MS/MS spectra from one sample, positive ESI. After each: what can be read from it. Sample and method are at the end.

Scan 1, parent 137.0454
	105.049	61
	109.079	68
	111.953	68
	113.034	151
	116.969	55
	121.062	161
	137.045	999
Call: Tentative composition C4H9O5+. This scan alone may not settle the call. Elutes at 33 s.

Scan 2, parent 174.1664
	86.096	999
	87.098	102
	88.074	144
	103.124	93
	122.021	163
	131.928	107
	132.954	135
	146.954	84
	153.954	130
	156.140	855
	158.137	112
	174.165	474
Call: Not annotated. Elutes at 46 s.

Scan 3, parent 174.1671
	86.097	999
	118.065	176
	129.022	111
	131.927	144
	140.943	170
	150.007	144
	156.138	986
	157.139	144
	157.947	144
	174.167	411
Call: Not annotated. Elutes at 45 s.

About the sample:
Species: Homo sapiens
Instrument: maXis impact HD
Preparation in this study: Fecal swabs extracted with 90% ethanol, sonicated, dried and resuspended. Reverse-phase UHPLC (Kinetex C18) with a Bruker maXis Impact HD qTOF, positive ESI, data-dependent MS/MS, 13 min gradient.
Extract: 90% ethanol-water
Method: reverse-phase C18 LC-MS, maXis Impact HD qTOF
Material: stool (fecal swab)
Title: American Gut Phase 1 - Metabolomics
Tags: human, stool, fecal, metabolome
